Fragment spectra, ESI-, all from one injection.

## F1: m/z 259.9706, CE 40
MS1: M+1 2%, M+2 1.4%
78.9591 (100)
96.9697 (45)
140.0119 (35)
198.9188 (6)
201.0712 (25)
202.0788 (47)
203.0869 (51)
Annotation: Likely inorganic or metal-containing ion. Retention time: 345 s.

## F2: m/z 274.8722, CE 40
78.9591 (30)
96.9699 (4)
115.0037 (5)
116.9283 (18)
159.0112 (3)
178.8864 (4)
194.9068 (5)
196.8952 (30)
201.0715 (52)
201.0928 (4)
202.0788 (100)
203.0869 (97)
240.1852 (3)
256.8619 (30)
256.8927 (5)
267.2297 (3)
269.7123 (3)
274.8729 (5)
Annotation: Likely inorganic or metal-containing ion. Retention time: 348 s.

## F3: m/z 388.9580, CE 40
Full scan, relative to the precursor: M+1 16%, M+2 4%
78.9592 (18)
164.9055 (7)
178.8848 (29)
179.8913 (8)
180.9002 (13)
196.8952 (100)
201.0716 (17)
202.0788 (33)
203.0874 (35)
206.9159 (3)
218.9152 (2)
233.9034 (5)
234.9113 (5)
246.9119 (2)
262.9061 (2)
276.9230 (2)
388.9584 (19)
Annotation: Likely inorganic or metal-containing ion. Retention time: 348 s.

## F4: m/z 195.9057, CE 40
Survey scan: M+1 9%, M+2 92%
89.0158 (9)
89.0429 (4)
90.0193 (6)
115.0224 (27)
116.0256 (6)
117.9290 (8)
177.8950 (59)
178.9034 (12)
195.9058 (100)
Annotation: Likely inorganic or metal-containing ion. Retention time: 348 s.

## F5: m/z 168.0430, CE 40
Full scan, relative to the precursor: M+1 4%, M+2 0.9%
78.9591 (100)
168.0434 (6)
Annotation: Ion C4H11NO4P-, likely [M-H]- of C4H12NO4P; structure open. This scan alone may not settle the call. Retention time: 352 s.
Peak assignments: 168.0434 C4H11NO4P- precursor | 78.9591 O3P-
Ranked candidates for C4H12NO4P [M-H]-: Demanyl phosphate, CN(C)CCOP(=O)(O)O (0.31) | 3-aminobutan-2-yl dihydrogen phosphate, CC(N)C(C)OP(=O)(O)O (0.06) | 2-aminoethyl ethyl hydrogen phosphate, CCOP(=O)(O)OCCN (in silico) (0.03) | something else (0.60)

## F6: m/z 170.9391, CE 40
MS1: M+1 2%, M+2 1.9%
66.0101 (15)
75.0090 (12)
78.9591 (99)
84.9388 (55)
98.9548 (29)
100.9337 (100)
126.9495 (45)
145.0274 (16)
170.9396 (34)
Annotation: Likely inorganic or metal-containing ion. Retention time: 347 s.

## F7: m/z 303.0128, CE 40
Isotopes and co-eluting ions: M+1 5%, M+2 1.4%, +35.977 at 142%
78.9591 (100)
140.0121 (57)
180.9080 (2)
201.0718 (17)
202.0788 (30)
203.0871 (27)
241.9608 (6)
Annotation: Formula candidates: C7H12O11P- (48% of fragment height). Retention time: 344 s.

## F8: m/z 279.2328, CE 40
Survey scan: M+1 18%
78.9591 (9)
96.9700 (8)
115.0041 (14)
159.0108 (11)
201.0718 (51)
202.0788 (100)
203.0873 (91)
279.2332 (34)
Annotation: Tentative composition C18H31O2-. Much of the strong signal is not assigned to this ion. Retention time: 355 s.

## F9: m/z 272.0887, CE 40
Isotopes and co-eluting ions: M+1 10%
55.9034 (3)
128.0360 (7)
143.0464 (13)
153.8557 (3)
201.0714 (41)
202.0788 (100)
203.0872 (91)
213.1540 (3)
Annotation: Tentative composition C10H14N3O6-. The call may need more than this one scan. Much of the strong signal is not assigned to this ion. Retention time: 354 s.

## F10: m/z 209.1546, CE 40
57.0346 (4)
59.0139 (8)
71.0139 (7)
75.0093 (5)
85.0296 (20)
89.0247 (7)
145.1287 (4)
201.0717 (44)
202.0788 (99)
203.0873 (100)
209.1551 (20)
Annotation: Small ions: 85.0296 C4H5O2-, 71.0139 C3H3O2-, 59.0139 C2H3O2-. The spectrum may be mixed. Retention time: 355 s.

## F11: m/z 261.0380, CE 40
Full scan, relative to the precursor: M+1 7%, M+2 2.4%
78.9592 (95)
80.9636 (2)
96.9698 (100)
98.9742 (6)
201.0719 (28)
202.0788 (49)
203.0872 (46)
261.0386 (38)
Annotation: Likely Sorbitol-6-phosphate, O=P(O)(O)OCC(O)C(O)C(O)C(O)CO (C6H15O9P, [M-H]-). Retention time: 347 s.
Peak assignments: 261.0386 C6H14O9P- precursor | 96.9698 H2O4P- dihydrogen phosphate | 78.9592 O3P- metaphosphate
Ranked candidates for C6H15O9P [M-H]-: Sorbitol-6-phosphate, O=P(O)(O)OCC(O)C(O)C(O)C(O)CO (0.72) | O=P(O)(O)OC(CO)C(O)C(O)C(O)CO (0.04) | something else (0.24)

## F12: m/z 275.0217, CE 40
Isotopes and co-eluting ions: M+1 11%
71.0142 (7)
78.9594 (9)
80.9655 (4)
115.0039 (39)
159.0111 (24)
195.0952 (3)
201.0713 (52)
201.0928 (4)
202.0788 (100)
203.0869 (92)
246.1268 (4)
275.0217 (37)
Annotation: Small ions: 115.0039 C4H3O4-, 71.0142 C3H3O2-. Retention time: 353 s.

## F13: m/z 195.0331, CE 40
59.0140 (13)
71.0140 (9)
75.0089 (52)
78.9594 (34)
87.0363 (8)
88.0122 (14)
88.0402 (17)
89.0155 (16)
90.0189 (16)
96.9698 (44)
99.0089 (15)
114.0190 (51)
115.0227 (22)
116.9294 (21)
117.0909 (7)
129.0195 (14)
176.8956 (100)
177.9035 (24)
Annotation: Small ions: 75.0089 C2H3O3-, 71.0140 C3H3O2-, 59.0140 C2H3O2-. The spectrum may be mixed. Retention time: 354 s.

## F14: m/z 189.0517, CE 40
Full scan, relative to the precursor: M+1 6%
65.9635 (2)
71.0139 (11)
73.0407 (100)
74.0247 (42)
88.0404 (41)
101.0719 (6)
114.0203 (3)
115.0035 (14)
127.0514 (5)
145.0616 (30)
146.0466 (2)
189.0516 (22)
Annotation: [M-H]- of C6H10N2O5; probably Glycyl-dl-aspartic acid, NCC(=O)NC(CC(=O)O)C(=O)O or a near isomer. Class: Carboxylic acids and derivatives. Retention time: 351 s.
Peak assignments: 189.0516 C6H9N2O5- precursor | 145.0616 C5H9N2O3- | 127.0514 C5H7N2O2- | 115.0035 C4H3O4- | 101.0719 C4H9N2O- | 88.0404 C3H6NO2- | 74.0247 C2H4NO2- | 73.0407 C2H5N2O- | 71.0139 C3H3O2-
Ranked candidates for C6H10N2O5 [M-H]-: Glycyl-dl-aspartic acid, NCC(=O)NC(CC(=O)O)C(=O)O (0.74) | something else (0.26)

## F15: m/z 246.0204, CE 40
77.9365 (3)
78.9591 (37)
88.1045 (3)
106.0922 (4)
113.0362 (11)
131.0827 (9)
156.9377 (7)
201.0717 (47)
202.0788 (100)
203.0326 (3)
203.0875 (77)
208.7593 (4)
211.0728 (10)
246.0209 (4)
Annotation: Small ions: 113.0362 C4H5N2O2-. Retention time: 354 s.

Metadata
MS platform: Thermo Orbitrap Exploris 120
Preparation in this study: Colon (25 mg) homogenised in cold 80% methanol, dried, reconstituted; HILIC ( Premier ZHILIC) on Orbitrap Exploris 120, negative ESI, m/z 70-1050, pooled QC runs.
Run type: pooled QC
This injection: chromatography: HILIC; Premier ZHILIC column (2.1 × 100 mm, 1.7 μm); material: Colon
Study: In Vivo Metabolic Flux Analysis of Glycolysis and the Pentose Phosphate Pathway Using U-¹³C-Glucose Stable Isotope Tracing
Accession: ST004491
